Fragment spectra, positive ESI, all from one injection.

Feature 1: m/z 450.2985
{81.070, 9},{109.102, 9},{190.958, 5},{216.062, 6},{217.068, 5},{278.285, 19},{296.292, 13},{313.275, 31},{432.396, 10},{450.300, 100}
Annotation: Tentatively the lipid LPE O-17:2 (C22H44NO6P, [M+H]+). A better scan would help confirm this. It comes off at 6.0 min.
Annotated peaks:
  450.300 = C22H45NO6P+ (precursor)
  313.275 = C19H37O3+
  278.285 = C19H36N+
  216.062 = C5H15NO6P+
  109.102 = C8H13+
  81.070 = C6H9+

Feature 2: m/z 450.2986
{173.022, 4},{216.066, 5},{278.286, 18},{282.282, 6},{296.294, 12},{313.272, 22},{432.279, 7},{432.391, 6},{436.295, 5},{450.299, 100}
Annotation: Ion formula probably C22H45NO6P+. A better scan would help confirm this. It comes off at 6.0 min.

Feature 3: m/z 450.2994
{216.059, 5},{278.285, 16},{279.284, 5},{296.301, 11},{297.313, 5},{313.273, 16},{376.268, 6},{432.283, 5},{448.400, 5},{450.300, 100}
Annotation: Tentatively the lipid LPE O-17:2 (C22H44NO6P, [M+H]+). It comes off at 6.0 min.

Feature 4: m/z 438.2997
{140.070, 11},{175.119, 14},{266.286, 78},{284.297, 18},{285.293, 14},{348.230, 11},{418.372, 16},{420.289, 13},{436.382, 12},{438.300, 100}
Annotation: Tentatively the lipid LPE O-16:1 (C21H44NO6P, [M+H]+). A better scan would help confirm this. It comes off at 6.1 min.
Annotated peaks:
  438.300 = C21H45NO6P+ (precursor)
  420.289 = C21H43NO5P+
  348.230 = C17H35NO4P+
  284.297 = C18H38NO+
  266.286 = C18H36N+
  140.070 = C7H10NO2+

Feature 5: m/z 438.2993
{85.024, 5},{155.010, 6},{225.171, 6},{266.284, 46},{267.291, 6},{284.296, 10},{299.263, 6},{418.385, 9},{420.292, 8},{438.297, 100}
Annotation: Ion formula probably C21H45NO6P+. It comes off at 6.1 min.
Annotated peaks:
  438.297 = C21H45NO6P+ (precursor)
  284.296 = C18H38NO+
  266.284 = C18H36N+
  155.010 = C3H8O5P+

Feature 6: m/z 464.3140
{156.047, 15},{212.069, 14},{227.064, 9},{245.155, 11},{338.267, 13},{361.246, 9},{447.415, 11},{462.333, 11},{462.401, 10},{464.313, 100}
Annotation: Ion formula C23H47NO6P+; adduct and structure open. A better scan would help confirm this. It comes off at 6.1 min.

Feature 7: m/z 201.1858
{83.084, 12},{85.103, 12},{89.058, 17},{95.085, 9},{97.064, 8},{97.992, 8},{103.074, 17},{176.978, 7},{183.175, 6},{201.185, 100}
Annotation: Ion formula probably C12H25O2+. It comes off at 6.1 min.

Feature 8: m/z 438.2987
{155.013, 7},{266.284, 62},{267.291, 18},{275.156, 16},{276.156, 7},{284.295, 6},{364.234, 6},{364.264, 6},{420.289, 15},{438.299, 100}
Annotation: Tentatively the lipid LPE O-16:1 (C21H44NO6P, [M+H]+). It comes off at 6.1 min.
Annotated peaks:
  438.299 = C21H45NO6P+ (precursor)
  420.289 = C21H43NO5P+
  364.264 = C18H39NO4P+
  284.295 = C18H38NO+
  266.284 = C18H36N+

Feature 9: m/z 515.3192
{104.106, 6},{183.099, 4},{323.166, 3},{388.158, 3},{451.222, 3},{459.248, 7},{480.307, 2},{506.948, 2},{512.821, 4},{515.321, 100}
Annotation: Ion formula probably C25H48NaO9+. This ion alone may not settle the call. It comes off at 6.1 min.

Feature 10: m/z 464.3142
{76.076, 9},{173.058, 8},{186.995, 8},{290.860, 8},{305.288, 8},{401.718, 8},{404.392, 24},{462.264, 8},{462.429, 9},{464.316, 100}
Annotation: Ion formula C23H47NO6P+; adduct and structure open. A better scan would help confirm this. It comes off at 6.2 min.

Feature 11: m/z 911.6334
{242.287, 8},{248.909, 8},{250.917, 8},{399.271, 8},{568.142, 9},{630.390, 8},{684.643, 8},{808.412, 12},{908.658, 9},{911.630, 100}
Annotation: Ion formula C45H92NaO16+; adduct and structure open. This ion alone may not settle the call. It comes off at 6.2 min.

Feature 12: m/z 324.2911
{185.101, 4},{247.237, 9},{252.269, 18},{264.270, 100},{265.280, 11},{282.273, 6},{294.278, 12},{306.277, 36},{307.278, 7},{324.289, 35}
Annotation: Ion formula C20H38NO2+; adduct and structure open. A better scan would help confirm this. It comes off at 6.3 min.
Annotated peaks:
  324.289 = C20H38NO2+ (precursor)
  294.278 = C19H36NO+
  264.270 = C18H34N+
  252.269 = C17H34N+

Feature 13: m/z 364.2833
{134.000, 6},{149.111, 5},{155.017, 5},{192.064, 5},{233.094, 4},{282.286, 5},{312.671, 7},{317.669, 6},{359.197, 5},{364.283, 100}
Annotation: Ion formula C20H39NNaO3+; adduct and structure open. This ion alone may not settle the call. It comes off at 6.3 min.

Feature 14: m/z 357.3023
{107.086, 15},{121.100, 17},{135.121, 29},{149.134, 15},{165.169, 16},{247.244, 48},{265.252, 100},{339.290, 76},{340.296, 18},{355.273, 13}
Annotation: Tentatively the lipid MG 18:1 (C21H40O4, [M+H]+). It comes off at 6.3 min.
Annotated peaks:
  339.290 = C21H39O3+
  265.252 = C18H33O+
  247.244 = C18H31+
  149.134 = C11H17+
  121.100 = C9H13+
  107.086 = C8H11+

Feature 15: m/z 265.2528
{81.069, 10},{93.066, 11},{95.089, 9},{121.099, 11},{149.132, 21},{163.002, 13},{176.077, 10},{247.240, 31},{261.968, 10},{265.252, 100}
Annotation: Ion formula C18H33O+; adduct and structure open. It comes off at 6.3 min.

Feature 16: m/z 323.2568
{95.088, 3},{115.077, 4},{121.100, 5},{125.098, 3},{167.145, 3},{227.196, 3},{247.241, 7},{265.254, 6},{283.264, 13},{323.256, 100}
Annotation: Ion formula C20H35O3+; adduct and structure open. A better scan would help confirm this. It comes off at 6.3 min.
Annotated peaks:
  323.256 = C20H35O3+ (precursor)
  265.254 = C18H33O+
  247.241 = C18H31+
  125.098 = C8H13O+
  121.100 = C9H13+
  115.077 = C6H11O2+
Ranked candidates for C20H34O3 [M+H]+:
  oxiren-2-yl (Z)-octadec-9-enoate, CCCCCCCCC=CCCCCCCCC(=O)OC1=CO1 19%
  3-[(E)-hexadec-1-enyl]oxolane-2,5-dione, CCCCCCCCCCCCCCC=CC1CC(=O)OC1=O 9%
  3-hexadec-8-enyloxolane-2,5-dione, CCCCCCCC=CCCCCCCCC1CC(=O)OC1=O 3%
  something else 69%

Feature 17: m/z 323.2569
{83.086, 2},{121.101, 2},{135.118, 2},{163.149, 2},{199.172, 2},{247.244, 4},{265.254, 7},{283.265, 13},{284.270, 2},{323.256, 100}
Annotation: Ion formula probably C18H36NaO3+. It comes off at 6.3 min.
Annotated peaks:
  323.256 = C18H36NaO3+ (precursor)
  283.265 = C18H35O2+
  265.254 = C18H33O+
  247.244 = C18H31+
  163.149 = C12H19+
  135.118 = C10H15+
  121.101 = C9H13+
  83.086 = C6H11+

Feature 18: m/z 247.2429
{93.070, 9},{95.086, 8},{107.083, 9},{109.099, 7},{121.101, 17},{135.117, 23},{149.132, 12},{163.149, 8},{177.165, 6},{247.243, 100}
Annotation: Small ions: 163.149 C12H19+, 95.086 C7H11+, 93.070 C7H9+. It comes off at 6.4 min.

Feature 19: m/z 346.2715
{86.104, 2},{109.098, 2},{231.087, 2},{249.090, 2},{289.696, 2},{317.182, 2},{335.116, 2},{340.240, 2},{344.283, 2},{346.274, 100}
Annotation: Ion formula probably C22H36NO2+. A better scan would help confirm this. It comes off at 6.4 min.

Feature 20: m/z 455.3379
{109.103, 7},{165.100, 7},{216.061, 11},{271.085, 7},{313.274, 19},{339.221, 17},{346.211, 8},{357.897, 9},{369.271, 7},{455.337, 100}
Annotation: Ion formula probably C24H48NaO6+. A better scan would help confirm this. It comes off at 6.5 min.

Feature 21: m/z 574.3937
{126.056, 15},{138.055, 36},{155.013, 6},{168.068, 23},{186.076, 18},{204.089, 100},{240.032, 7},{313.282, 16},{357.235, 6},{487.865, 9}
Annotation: Ion formula probably C30H56NO9+. A better scan would help confirm this. Much of the strong signal is not assigned to this ion. It comes off at 6.5 min.

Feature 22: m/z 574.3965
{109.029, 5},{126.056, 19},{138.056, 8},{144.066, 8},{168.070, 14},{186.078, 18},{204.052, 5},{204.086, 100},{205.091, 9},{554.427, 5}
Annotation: Ion formula probably C30H56NO9+. A better scan would help confirm this. It comes off at 6.5 min.
Annotated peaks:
  204.086 = C8H14NO5+
  204.052 = C7H10NO6+
  186.078 = C8H12NO4+
  144.066 = C6H10NO3+
  138.056 = C7H8NO2+
  126.056 = C6H8NO2+
  109.029 = C6H5O2+
Ranked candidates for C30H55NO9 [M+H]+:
  CCCCCCCCC=CCCCCCCCC(=O)OCC(C)(O)COC1OC(CO)C(O)C(O)C1NC(C)=O 13%
  something else 87%

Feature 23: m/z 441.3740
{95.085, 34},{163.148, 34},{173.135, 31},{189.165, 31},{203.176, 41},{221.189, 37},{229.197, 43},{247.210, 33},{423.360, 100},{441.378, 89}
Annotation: Tentatively Soyaspongenol C, CC1(C)C=CC2(C)CCC3(C)C(=CCC4C5(C)CCC(O)C(C)(CO)C5CCC43C)C2C1 (C30H48O2, [M+H]+). It comes off at 6.5 min.
Annotated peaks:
  441.378 = C30H49O2+ (precursor)
  423.360 = C30H47O+
  229.197 = C17H25+
  221.189 = C15H25O+
  189.165 = C14H21+
  163.148 = C12H19+
  95.085 = C7H11+
Ranked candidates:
  Soyaspongenol C, CC1(C)C=CC2(C)CCC3(C)C(=CCC4C5(C)CCC(O)C(C)(CO)C5CCC43C)C2C1 as [M+H]+ 55%
  allobetulone, CC1(C)CCC23CCC4(C)C(CCC5C6(C)CCC(=O)C(C)(C)C6CCC54C)C2C1OC3 as [M+H]+ 8%
  soyasapogenol B, CC1(C)CC(O)C2(C)CCC3(C)C(=CCC4C5(C)CCC(O)C(C)(CO)C5CCC43C)C2C1 as [M+H-H2O]+ 6%
  Canophyllal, CC1C(=O)CCC2C1(C)CCC1C2(C)CCC2(C)C3CC(C)(C)CCC3(C=O)CCC12C as [M+H]+ 6%
  Karounidiol, CC1(CO)CCC2(C)CCC3(C)C4=CCC5C(C)(CCC(O)C5(C)C)C4=CCC3(C)C2C1 as [M+H]+ 5%
  something else 20%

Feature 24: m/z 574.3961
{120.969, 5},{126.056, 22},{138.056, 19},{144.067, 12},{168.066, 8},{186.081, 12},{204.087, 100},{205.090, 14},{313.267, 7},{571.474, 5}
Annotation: Ion formula probably C30H56NO9+. It comes off at 6.6 min.
Annotated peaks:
  204.087 = C8H14NO5+
  168.066 = C8H10NO3+
  144.067 = C6H10NO3+
  138.056 = C7H8NO2+
  126.056 = C6H8NO2+
Ranked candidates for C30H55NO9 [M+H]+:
  CCCCCCCCC=CCCCCCCCC(=O)OCC(C)(O)COC1OC(CO)C(O)C(O)C1NC(C)=O 20%
  something else 80%

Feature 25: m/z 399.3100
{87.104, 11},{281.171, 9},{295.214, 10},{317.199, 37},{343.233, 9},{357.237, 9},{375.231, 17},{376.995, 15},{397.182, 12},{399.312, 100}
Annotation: Ion formula C21H44NaO5+; adduct and structure open. This ion alone may not settle the call. It comes off at 6.6 min.

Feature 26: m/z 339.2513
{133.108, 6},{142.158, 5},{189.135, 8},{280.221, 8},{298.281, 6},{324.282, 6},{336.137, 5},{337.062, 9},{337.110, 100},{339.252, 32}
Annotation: Ion formula probably C20H35O4+. A better scan would help confirm this. Much of the strong signal is not assigned to this ion. It comes off at 6.6 min.

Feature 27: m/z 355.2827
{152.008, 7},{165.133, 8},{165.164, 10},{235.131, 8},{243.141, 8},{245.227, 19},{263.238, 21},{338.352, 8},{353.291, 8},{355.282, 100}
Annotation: Ion formula C21H39O4+; adduct and structure open. A better scan would help confirm this. It comes off at 6.6 min.

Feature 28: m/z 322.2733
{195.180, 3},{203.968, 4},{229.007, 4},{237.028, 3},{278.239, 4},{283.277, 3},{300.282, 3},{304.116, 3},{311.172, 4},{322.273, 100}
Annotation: Ion formula probably C20H36NO2+. A better scan would help confirm this. It comes off at 6.6 min.

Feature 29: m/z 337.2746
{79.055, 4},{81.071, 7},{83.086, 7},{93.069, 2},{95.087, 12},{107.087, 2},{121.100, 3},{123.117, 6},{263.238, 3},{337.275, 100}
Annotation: Tentatively the lipid MG 18:2 (C21H38O4, [M+H-H2O]+). It comes off at 6.7 min.
Annotated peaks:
  337.275 = C21H37O3+ (precursor)
  263.238 = C18H31O+
  123.117 = C9H15+
  121.100 = C9H13+
  95.087 = C7H11+
  93.069 = C7H9+
  83.086 = C6H11+
  81.071 = C6H9+
  79.055 = C6H7+

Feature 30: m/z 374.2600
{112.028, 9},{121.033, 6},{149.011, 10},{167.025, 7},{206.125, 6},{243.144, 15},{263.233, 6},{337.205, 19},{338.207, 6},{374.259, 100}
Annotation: Unknown. It comes off at 6.7 min.

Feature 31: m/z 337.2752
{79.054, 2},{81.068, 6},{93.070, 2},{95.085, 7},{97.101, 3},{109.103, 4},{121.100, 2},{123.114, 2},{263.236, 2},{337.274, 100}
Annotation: Tentatively the lipid MG 18:2 (C21H38O4, [M+H-H2O]+). It comes off at 6.7 min.
Annotated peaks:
  337.274 = C21H37O3+ (precursor)
  263.236 = C18H31O+
  121.100 = C9H13+
  97.101 = C7H13+
  95.085 = C7H11+
  93.070 = C7H9+
  79.054 = C6H7+

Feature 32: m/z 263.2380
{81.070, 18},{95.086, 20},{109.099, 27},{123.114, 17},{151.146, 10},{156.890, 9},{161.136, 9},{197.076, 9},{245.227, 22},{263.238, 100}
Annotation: Ion formula C18H31O+; adduct and structure open. May be an in-source fragment. It comes off at 6.7 min.

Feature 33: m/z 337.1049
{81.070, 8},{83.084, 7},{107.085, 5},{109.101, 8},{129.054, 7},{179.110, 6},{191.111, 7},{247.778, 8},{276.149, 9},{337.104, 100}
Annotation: Ion formula C18H18NaO5+; adduct and structure open. This ion alone may not settle the call. It comes off at 6.7 min.

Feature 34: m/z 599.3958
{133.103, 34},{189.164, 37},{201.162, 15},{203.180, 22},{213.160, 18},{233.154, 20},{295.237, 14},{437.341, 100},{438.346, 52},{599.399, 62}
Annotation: Ion formula probably C36H55O7+. It comes off at 6.7 min.
Annotated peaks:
  599.399 = C36H55O7+ (precursor)
  437.341 = C30H45O2+
  233.154 = C15H21O2+
  203.180 = C15H23+
  189.164 = C14H21+
  133.103 = C10H13+

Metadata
Organism or sample type: Homo sapiens
MS platform: impact
Study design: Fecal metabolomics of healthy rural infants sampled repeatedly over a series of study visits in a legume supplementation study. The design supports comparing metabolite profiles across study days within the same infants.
Time: day 24
Method: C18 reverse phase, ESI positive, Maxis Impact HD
Material: feces
Extract: ethanol-water (9:1)
Clinical group: healthy
Title: Malawi Legume Study
Keywords: Stool, metabolomics
